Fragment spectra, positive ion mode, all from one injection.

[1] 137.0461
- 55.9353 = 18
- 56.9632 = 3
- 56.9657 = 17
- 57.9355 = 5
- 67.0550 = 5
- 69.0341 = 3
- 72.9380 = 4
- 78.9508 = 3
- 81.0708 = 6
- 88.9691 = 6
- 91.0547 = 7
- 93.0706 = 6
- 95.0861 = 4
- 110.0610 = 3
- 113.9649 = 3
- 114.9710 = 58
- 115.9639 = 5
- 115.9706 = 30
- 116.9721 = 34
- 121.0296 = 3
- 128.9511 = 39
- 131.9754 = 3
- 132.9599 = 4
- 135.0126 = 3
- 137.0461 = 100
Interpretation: Best ion formula, uncertain: C5H5N4O+. Much of the strong signal is not assigned to this ion. Retention time: 1.7 min.

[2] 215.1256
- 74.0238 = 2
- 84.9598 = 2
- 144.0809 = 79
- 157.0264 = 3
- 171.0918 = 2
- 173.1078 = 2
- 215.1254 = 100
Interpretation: Best ion formula, uncertain: C9H20NaO4+. Another ion of the same compound would help confirm this. Retention time: 1.8 min.

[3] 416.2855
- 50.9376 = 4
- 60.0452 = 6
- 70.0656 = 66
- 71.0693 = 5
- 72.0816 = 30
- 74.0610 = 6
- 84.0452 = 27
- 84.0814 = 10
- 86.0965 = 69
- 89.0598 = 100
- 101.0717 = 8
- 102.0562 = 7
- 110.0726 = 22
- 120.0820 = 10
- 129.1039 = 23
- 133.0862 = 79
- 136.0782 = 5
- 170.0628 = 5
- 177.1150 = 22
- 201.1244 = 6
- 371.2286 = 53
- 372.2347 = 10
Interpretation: Best ion formula, uncertain: C18H42NO9+. Likely class: Organooxygen compounds. This scan alone may not settle the call. Confidence 0.82. Retention time: 2.0 min.
Peaks:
- 371.2286 = C16H35O9+ loss of C2H7N
- 177.1150 = C11H15NO+•
- 133.0862 = C6H13O3+
- 89.0598 = C4H9O2+

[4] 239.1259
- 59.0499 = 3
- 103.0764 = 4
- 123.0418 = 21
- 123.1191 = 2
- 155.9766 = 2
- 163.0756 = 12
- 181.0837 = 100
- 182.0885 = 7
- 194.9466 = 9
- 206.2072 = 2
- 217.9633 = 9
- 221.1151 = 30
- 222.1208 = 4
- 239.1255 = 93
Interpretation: C11H20NaO4+; most likely C11H20O4 as [M+Na]+. No structure assigned. This scan alone may not settle the call. Confidence 0.83. Retention time: 2.1 min.
Peaks:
- 239.1255 = C11H20NaO4+ (precursor)
- 221.1151 = C11H18NaO3+ loss of H2O
- 181.0837 = C8H14NaO3+ loss of C3H6O
- 123.0418 = C5H8NaO2+

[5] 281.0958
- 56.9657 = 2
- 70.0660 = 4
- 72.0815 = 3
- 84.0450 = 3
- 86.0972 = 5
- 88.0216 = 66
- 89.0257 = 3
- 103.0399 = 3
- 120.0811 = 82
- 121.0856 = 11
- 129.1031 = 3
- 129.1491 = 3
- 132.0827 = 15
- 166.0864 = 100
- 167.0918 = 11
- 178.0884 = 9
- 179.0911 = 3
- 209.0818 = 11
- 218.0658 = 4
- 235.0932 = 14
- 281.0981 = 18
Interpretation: Tentatively 3-phenyl-2-(1,3-thiazolidine-4-carbonylamino)propanoic acid, O=C(O)C(Cc1ccccc1)NC(=O)C1CSCN1 or a related isomer (C13H16N2O3S, [M+H]+). Likely class: Carboxylic acids and derivatives. Confidence 0.69. Retention time: 2.1 min.
Peaks:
- 281.0981 = C13H17N2O3S+ (precursor)
- 166.0864 = C9H12NO2+
- 120.0811 = C8H10N+
- 88.0216 = C3H6NS+
- 86.0972 = C5H12N+
Structure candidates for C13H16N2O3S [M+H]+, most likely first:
- 3-phenyl-2-(1,3-thiazolidine-4-carbonylamino)propanoic acid, O=C(O)C(Cc1ccccc1)NC(=O)C1CSCN1 (0.69)
- other (0.31)

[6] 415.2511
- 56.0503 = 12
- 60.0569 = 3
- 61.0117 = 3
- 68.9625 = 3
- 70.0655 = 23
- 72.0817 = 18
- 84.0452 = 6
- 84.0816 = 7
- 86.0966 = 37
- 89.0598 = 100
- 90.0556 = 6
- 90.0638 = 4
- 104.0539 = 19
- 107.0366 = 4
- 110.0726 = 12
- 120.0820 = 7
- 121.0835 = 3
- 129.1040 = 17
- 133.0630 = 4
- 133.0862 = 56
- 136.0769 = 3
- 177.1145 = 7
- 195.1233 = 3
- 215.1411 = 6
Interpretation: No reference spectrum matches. Formula: undetermined. Fragments with one fitting formula: 90.0556 C3H8NO2+, 89.0598 C4H9O2+, 86.0966 C5H12N+, 84.0816 C5H10N+, 84.0452 C4H6NO+, 72.0817 C4H10N+, 70.0655 C4H8N+, 56.0503 C3H6N+. Commonly read as 89.0598 (polyethylene glycol unit), 86.0966 (leucine or isoleucine immonium), 70.0655 (proline immonium), though other structures fit. Retention time: 2.2 min.

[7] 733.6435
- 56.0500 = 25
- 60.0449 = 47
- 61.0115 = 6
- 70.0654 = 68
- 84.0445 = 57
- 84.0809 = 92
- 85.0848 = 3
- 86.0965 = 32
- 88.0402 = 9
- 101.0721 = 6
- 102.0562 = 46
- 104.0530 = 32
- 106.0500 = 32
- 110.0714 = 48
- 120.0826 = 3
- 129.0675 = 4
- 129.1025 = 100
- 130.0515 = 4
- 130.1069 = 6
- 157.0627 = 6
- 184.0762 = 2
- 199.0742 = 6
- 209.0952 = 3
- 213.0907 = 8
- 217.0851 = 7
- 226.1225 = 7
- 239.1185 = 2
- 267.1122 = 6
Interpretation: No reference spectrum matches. Formula: undetermined. Fragments with one fitting formula: 106.0500 C3H8NO3+, 101.0721 C4H9N2O+, 88.0402 C3H6NO2+, 86.0965 C5H12N+, 84.0809 C5H10N+, 84.0445 C4H6NO+, 70.0654 C4H8N+, 60.0449 C2H6NO+, 56.0500 C3H6N+. Commonly read as 84.0809 (lysine or pipecolate immonium), 84.0445 (glutamate or glutamine fragment), 70.0654 (proline immonium), though other structures fit. Retention time: 2.3 min.

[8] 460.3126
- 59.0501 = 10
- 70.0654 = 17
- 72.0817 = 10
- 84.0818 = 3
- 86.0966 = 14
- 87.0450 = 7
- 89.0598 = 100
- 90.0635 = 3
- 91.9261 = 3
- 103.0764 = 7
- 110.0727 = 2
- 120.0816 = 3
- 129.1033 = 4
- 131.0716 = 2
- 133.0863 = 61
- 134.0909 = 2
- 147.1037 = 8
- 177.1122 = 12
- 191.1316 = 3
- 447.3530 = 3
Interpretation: C20H46NO10+; most likely C20H42O10 as [M+NH4]+. No structure assigned. Likely class: Organooxygen compounds. Confidence 0.79. Retention time: 2.6 min.
Peaks:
- 177.1122 = C8H17O4+
- 133.0863 = C6H13O3+
- 103.0764 = C5H11O2+
- 89.0598 = C4H9O2+
- 87.0450 = C4H7O2+
- 59.0501 = C3H7O+
Structure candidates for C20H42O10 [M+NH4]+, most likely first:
- PEG-10EO, CCOCCOCCOCCOCCOCCOCCOCCOCCOCCO (0.30)
- OCCOCCOCCOCCOCCCCOCCOCCOCCOCCO (0.28)
- other (0.42)

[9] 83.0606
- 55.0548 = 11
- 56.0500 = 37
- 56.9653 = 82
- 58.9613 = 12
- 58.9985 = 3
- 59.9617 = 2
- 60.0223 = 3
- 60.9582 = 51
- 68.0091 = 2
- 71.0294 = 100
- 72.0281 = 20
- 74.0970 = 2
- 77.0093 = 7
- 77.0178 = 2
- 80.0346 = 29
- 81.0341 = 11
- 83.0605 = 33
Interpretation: Best ion formula, uncertain: C4H7N2+. This spectrum alone may not be enough to confirm it. Much of the strong signal is not assigned to this ion. Retention time: 2.8 min.

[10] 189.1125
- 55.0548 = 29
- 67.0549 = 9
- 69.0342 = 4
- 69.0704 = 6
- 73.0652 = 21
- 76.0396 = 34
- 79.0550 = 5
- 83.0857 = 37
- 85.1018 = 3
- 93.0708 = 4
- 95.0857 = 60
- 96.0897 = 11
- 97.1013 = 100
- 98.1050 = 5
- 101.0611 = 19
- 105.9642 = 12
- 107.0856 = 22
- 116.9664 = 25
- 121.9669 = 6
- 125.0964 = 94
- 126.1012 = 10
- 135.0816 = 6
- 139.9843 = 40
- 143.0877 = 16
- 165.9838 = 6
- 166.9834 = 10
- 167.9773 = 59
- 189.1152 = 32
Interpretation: C9H17O4+; most likely C9H16O4 as [M+H]+. No structure assigned. Confidence 0.88. Retention time: 2.8 min.
Peaks:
- 135.0816 = C9H11O+ loss of 3 H2O
- 125.0964 = C8H13O+ loss of CH2O2 + H2O
- 107.0856 = C8H11+ loss of CH6O4
- 97.1013 = C7H13+ loss of C2H4O4
- 95.0857 = C7H11+ loss of C2H6O4
- 83.0857 = C6H11+
- 79.0550 = C6H7+
- 73.0652 = C4H9O+
- 69.0704 = C5H9+
- 69.0342 = C4H5O+
- 67.0549 = C5H7+
- 55.0548 = C4H7+

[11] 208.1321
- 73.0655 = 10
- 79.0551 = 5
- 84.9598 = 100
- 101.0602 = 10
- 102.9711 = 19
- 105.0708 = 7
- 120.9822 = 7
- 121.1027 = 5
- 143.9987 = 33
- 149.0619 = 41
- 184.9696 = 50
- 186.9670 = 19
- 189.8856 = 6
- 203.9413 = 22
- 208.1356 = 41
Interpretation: Best ion formula, uncertain: C12H18NO2+. This spectrum alone may not be enough to confirm it. Much of the strong signal is not assigned to this ion. Retention time: 2.9 min.

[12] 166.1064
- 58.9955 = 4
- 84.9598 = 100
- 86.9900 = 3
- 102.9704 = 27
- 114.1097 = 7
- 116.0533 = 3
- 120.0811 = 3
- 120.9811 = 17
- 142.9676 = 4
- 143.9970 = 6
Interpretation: Best ion formula, uncertain: C6H16NO4+. This spectrum alone may not be enough to confirm it. Much of the strong signal is not assigned to this ion. Retention time: 3.2 min.

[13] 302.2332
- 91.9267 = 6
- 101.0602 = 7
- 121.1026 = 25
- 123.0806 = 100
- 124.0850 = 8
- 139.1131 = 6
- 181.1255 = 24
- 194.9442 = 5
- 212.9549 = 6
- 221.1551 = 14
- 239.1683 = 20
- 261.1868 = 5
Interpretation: C16H32NO4+; most likely C16H28O4 as [M+NH4]+. No structure assigned. Confidence 0.74. Retention time: 3.5 min.
Peaks:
- 221.1551 = C14H21O2+ loss of C2H11NO2
- 123.0806 = C8H11O+
- 101.0602 = C5H9O2+

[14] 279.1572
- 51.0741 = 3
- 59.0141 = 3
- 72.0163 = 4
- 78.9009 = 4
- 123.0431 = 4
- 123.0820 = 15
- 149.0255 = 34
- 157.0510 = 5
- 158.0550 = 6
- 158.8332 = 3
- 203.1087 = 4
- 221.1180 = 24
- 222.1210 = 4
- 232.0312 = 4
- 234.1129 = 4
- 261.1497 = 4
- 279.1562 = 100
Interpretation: The ion is C14H24NaO4+. This scan alone may not settle the call. Retention time: 3.5 min.

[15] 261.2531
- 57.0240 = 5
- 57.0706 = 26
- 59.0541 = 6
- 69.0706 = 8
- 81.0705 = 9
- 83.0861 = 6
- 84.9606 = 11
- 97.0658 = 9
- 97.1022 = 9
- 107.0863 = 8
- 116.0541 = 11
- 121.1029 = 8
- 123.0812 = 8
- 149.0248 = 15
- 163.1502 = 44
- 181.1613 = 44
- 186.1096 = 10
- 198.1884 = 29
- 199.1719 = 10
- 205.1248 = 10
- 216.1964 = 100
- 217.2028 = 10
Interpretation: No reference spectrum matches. Formula: undetermined. Losses from the precursor: C2H7N to 216.1964. Fragments with one fitting formula: 57.0706 C4H9+. Retention time: 3.5 min.

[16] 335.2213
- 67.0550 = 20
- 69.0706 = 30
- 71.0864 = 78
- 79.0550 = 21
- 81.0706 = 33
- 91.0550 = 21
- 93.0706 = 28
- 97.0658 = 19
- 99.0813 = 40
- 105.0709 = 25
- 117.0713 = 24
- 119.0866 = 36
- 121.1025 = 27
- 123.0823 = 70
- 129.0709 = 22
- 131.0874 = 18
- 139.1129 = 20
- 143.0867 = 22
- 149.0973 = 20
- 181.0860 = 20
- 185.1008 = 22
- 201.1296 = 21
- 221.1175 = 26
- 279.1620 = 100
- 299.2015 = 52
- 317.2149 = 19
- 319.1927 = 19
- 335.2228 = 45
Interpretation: The ion is C20H31O4+. Confidence 1.00. Retention time: 3.7 min.
Peaks:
- 335.2228 = C20H31O4+ (precursor)
- 319.1927 = C19H27O4+ loss of CH4
- 299.2015 = C20H27O2+ loss of 2 H2O
- 221.1175 = C13H17O3+
- 181.0860 = C10H13O3+
- 143.0867 = C11H11+
- 139.1129 = C9H15O+
- 129.0709 = C10H9+
- 119.0866 = C9H11+
- 105.0709 = C8H9+
- 99.0813 = C6H11O+
- 97.0658 = C6H9O+
- 93.0706 = C7H9+
- 91.0550 = C7H7+
- 81.0706 = C6H9+
- 79.0550 = C6H7+
- 71.0864 = C5H11+
- 69.0706 = C5H9+
- 67.0550 = C5H7+

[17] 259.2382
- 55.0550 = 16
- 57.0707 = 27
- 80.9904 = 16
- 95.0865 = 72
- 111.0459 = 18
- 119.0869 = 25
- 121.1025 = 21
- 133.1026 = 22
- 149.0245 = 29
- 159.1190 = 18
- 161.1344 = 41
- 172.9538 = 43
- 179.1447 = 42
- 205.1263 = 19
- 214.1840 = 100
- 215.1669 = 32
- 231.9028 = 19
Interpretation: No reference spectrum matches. Formula: undetermined. Fragments with one fitting formula: 57.0707 C4H9+, 55.0550 C4H7+. Retention time: 3.7 min.

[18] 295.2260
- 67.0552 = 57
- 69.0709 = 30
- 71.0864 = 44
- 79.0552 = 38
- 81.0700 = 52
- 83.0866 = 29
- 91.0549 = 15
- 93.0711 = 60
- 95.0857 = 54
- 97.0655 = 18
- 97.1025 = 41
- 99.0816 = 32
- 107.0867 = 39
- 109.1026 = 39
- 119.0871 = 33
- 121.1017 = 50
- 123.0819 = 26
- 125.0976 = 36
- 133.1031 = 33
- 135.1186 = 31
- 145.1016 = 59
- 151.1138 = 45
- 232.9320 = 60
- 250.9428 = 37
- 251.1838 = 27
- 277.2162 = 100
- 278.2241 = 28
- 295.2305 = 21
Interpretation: The ion is C18H31O3+. This scan alone may not settle the call. Retention time: 3.9 min.

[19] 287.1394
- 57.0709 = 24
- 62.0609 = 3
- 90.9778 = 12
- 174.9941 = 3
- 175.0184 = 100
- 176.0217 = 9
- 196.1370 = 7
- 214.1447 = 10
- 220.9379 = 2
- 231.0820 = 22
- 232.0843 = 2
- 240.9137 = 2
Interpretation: Best ion formula, uncertain: C14H24O4P+. This scan alone may not settle the call. Much of the strong signal is not assigned to this ion. Retention time: 4.0 min.

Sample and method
Organism: Mus musculus
Instrument: Q-Exactive
Preparation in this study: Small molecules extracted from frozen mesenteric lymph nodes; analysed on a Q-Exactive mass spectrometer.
Run details: treatment: room air control; latitude and longitude as deposited: 32.84 N, 117.26 W; material: mesenteric lymph node; genotype: LDLR knockout; medium: high-fat diet; time: 6 weeks
Title: Mouse Mesenteric Lymph Node Metabolites
